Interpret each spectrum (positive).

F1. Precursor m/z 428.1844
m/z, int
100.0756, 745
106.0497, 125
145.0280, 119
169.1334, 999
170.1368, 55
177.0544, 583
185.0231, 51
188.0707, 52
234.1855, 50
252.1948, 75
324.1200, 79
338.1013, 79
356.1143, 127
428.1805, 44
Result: By mass alone: 169.1334 C9H17N2O+, 106.0497 C3H8NO3+, 100.0756 C5H10NO+. Tentative formulas, best first: C19H30N3O6S+, score 0.46. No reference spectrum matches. Eluted at 1.1 min.

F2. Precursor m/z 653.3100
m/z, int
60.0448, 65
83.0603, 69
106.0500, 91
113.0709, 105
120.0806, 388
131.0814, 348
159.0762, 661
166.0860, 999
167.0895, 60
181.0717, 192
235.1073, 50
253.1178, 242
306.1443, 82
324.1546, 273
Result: By mass alone: 159.0762 C6H11N2O3+, 131.0814 C5H11N2O2+, 120.0806 C8H10N+, 113.0709 C5H9N2O+, 106.0500 C3H8NO3+, 83.0603 C4H7N2+, 60.0448 C2H6NO+. Commonly read as 120.0806 (phenylalanine immonium), though other structures fit. No confident formula. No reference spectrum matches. Eluted at 1.2 min.

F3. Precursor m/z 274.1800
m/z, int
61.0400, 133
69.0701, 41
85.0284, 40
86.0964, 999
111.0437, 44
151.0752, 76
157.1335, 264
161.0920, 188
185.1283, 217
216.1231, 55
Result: By mass alone: 86.0964 C5H12N+. Commonly read as 86.0964 (leucine or isoleucine immonium), though other structures fit. Tentative formulas, best first: C17H24NO2+, score 0.14. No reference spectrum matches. Eluted at 1.1 min.

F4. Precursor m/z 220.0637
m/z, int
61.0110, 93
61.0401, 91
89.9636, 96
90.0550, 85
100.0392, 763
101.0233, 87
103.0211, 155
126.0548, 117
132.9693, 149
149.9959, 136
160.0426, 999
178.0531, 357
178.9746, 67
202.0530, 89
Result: Precursor loses C2H2O to 178.0531, C2H4O2 to 160.0426. Likely formula C8H13NO4S ([M+H]+, ion C8H14NO4S+). Eluted at 1.1 min.

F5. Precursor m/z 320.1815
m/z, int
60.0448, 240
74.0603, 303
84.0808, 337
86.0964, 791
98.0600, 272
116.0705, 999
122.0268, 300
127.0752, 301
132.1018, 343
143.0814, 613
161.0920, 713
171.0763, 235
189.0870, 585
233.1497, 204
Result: Ion formula probably C13H26N3O6+. This spectrum alone may not be enough to confirm it. Eluted at 1.1 min.

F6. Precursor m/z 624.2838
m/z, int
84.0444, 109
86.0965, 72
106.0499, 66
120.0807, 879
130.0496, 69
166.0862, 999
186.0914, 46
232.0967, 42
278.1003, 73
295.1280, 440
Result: By mass alone: 130.0496 C5H8NO3+, 120.0807 C8H10N+, 106.0499 C3H8NO3+, 86.0965 C5H12N+, 84.0444 C4H6NO+. Commonly read as 120.0807 (phenylalanine immonium), though other structures fit. No confident formula. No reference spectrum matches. Eluted at 1.2 min.

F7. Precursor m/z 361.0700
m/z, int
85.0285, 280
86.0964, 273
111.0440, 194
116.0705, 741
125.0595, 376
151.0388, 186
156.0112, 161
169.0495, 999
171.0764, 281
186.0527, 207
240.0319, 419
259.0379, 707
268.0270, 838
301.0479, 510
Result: By mass alone: 171.0764 C7H11N2O3+, 125.0595 C7H9O2+, 116.0705 C5H10NO2+, 111.0440 C6H7O2+, 86.0964 C5H12N+, 85.0285 C4H5O2+. Commonly read as 86.0964 (leucine or isoleucine immonium), though other structures fit. Tentative formulas, best first: C13H17N2O8S+, score 0.74. If right, neutral C13H16N2O8S, [M+H]+. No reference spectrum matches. Eluted at 1.1 min.

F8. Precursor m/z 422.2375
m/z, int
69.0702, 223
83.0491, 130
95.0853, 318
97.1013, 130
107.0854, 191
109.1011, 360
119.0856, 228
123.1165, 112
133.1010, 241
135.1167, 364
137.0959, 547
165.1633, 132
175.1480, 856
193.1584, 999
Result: Likely formula C19H32O9 ([M+NH4]+, ion C19H36NO9+). Eluted at 1.1 min.

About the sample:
Sample origin: Homo sapiens
Acquired on: Q Exactive
Preparation in this study: Urine analyzed by C18 reversed-phase UHPLC on a Q Exactive mass spectrometer in positive ionization mode.
Run details: clinical group: type 1 diabetes; material: urine; method: C18 RP-UHPLC positive mode, Q Exactive
Dataset: SEED Grants - - Urine
